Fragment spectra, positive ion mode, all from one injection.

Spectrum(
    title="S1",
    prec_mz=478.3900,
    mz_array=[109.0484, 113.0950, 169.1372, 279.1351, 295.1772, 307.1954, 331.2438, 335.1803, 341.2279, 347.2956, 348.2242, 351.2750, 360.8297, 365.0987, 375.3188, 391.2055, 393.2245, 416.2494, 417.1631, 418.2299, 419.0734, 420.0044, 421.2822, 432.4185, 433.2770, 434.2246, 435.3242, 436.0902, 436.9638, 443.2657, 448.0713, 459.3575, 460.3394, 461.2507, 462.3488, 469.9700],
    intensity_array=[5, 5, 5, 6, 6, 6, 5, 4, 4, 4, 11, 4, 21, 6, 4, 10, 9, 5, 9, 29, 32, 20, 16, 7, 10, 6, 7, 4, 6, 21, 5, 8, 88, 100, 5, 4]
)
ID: Ion formula probably C29H52NO4+. A better scan would help confirm this. Some main peaks are unassigned, so the spectrum may be mixed. Elutes at 27.8 min.

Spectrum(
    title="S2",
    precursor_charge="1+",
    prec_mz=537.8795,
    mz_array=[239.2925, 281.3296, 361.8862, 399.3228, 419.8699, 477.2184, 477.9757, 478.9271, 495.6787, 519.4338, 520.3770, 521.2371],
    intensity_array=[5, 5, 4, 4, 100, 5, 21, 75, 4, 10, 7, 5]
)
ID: Reads as inorganic or metal-containing ion. A better scan would help confirm this. Estimated probability 0.76. Elutes at 27.9 min.

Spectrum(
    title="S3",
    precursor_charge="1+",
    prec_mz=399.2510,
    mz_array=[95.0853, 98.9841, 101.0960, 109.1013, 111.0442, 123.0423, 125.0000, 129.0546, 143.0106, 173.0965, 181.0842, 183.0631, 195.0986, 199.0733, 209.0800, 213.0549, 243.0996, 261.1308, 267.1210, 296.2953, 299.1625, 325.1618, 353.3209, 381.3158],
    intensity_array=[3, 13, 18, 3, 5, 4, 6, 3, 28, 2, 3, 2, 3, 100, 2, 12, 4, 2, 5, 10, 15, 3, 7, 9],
    ion=["", "H4O4P+", "C6H13O+ (piece *CCOCCCC)", "", "C6H7O2+", "", "C2H6O4P+", "", "C2H8O5P+", "", "", "", "", "C6H16O5P+", "", "", "", "", "", "", "C12H28O6P+ (piece *OP(=O)(OCCOCCCC)OCCOCCCC)", "", "", ""]
)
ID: Likely Tri(butoxyethyl)phosphate, CCCCOCCOP(=O)(OCCOCCCC)OCCOCCCC (C18H39O7P, [M+H]+). Estimated probability 0.89. Elutes at 28.2 min.
Possible structures for C18H39O7P [M+H]+ (probability): Tri(butoxyethyl)phosphate, CCCCOCCOP(=O)(OCCOCCCC)OCCOCCCC, p=0.89 | not listed, p=0.11

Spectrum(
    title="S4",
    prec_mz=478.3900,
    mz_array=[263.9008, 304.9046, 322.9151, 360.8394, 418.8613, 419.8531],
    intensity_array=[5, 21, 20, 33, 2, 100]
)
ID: Ion formula probably C29H52NO4+. A better scan would help confirm this. Some main peaks are unassigned, so the spectrum may be mixed. Elutes at 27.8 min.

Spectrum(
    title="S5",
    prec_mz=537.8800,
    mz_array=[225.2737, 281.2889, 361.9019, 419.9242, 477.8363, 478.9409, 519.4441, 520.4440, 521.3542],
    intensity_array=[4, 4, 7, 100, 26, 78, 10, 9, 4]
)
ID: Reads as inorganic or metal-containing ion. Estimated probability 0.80. Elutes at 28.1 min.

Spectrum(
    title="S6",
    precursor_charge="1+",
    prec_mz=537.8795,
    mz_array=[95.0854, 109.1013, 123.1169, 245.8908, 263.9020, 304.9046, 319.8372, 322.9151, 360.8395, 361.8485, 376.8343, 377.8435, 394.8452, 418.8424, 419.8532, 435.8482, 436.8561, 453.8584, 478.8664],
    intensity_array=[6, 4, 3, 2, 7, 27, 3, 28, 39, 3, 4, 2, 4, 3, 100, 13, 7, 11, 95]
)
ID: Reads as inorganic or metal-containing ion. Estimated probability 0.80. Elutes at 27.9 min.

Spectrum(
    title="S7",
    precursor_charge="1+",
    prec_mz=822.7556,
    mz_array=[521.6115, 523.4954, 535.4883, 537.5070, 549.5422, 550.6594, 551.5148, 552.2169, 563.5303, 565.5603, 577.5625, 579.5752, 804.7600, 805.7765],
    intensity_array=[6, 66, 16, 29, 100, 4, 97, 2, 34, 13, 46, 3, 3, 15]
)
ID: The ion is C51H100NO6+. A better scan would help confirm this. Elutes at 27.8 min.

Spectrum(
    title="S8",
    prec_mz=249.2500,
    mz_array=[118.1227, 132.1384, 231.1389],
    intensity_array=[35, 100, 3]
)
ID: Not annotated. Elutes at 27.5 min.

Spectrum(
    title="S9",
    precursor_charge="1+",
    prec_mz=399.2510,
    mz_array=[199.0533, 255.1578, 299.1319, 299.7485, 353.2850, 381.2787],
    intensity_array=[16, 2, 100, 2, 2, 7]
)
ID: The ion is C18H40O7P+. A better scan would help confirm this. Some main peaks are unassigned, so the spectrum may be mixed. Elutes at 28.2 min.

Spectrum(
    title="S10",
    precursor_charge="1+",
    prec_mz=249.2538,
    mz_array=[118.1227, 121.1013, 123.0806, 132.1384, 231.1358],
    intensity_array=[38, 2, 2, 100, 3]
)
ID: By mass alone: 132.1384 C7H18NO+, 118.1227 C6H16NO+. Elutes at 27.9 min.

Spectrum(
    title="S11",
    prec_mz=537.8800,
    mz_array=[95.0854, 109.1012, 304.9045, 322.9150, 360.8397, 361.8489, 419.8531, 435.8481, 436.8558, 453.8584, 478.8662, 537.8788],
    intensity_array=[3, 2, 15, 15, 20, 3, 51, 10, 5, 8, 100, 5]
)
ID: Reads as inorganic or metal-containing ion. Estimated probability 0.80. Elutes at 28.1 min.

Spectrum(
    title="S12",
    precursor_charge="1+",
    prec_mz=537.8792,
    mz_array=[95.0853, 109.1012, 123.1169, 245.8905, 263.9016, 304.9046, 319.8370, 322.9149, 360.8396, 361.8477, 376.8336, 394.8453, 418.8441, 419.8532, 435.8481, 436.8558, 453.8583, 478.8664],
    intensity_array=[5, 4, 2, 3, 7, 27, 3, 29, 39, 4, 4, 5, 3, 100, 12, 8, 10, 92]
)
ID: Reads as inorganic or metal-containing ion. Estimated probability 0.80. Elutes at 27.7 min.

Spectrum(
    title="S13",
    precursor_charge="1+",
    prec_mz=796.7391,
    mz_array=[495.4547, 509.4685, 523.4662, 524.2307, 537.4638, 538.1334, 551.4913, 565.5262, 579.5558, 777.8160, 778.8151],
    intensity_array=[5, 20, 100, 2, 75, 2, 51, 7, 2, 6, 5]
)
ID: Ion formula probably C49H98NO6+. Some main peaks are unassigned, so the spectrum may be mixed. Elutes at 27.7 min.

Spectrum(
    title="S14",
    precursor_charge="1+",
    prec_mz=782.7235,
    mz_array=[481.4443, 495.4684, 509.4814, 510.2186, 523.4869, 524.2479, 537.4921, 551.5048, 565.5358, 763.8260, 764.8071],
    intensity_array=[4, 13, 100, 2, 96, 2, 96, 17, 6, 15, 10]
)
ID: The ion is C48H96NO6+. A better scan would help confirm this. Elutes at 27.5 min.

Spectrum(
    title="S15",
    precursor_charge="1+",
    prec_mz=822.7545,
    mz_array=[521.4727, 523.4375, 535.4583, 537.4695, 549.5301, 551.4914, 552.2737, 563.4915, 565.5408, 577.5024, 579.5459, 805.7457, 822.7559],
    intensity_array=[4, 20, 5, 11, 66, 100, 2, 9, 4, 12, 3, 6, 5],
    ion=["", "C32H59O5+", "", "", "", "", "", "", "", "", "", "", "C51H100NO6+ (precursor)"]
)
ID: Ion formula probably C51H100NO6+. A better scan would help confirm this. Estimated probability 0.77. Elutes at 27.9 min.

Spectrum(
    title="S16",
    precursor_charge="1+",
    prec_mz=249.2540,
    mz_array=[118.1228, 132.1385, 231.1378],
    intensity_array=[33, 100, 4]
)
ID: By mass alone: 132.1385 C7H18NO+, 118.1228 C6H16NO+. Elutes at 27.7 min.

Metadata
Acquired on: LTQ Velos ETD
Sample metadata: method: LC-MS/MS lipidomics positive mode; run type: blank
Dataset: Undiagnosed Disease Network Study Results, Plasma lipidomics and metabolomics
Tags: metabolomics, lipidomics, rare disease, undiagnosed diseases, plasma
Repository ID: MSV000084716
